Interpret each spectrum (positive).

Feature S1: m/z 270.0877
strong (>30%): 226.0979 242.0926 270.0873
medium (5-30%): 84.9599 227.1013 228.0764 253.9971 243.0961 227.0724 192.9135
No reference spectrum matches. Ranked ion formulas (unconfirmed): C14H12N3O3+ (score 0.17, explains 40%). Losses from the precursor: CO to 242.0926, C2H2O to 228.0764, CO2 to 226.0979. It comes off at 0.8 min.

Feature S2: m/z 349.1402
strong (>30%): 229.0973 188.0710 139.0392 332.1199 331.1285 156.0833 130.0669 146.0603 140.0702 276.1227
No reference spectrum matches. No formula scored well. Losses from the precursor: H2O to 331.1285, C8H13NO5 to 146.0603. Low-mass fragments fit 139.0392 C7H7O3+. It comes off at 1.0 min.

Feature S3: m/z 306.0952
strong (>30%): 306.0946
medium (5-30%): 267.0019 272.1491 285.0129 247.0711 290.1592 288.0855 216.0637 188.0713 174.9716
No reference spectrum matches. No formula scored well. Losses from the precursor: H2O to 288.0855. It comes off at 1.0 min.

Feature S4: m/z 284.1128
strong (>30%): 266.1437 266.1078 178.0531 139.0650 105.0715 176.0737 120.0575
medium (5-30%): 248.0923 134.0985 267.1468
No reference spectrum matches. No formula scored well. Losses from the precursor: 2 H2O to 248.0923. It comes off at 1.0 min.

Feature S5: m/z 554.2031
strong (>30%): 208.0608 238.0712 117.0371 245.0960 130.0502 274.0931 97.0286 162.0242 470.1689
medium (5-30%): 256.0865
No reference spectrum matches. No formula scored well. Low-mass fragments fit 130.0502 C5H8NO3+, 97.0286 C5H5O2+. It comes off at 1.1 min.

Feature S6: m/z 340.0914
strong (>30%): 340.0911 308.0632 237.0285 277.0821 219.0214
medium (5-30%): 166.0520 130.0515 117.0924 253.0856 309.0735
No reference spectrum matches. No formula scored well. It comes off at 1.1 min.

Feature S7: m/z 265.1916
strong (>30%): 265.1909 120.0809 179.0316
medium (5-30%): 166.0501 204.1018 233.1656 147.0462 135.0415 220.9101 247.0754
Ion formula probably C15H25N2O2+. It comes off at 1.5 min.

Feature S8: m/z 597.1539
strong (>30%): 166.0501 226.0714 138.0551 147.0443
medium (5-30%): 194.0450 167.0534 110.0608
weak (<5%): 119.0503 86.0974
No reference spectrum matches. No formula scored well. Low-mass fragments fit 138.0551 C7H8NO2+, 110.0608 C6H8NO+. It comes off at 1.9 min.

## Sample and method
Species: Zea mays
Mass spectrometer: Q-Exactive
Preparation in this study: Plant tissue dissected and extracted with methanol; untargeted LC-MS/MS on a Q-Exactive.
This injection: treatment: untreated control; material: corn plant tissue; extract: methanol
Data set: Corn-Bacillus Interaction V
Tags: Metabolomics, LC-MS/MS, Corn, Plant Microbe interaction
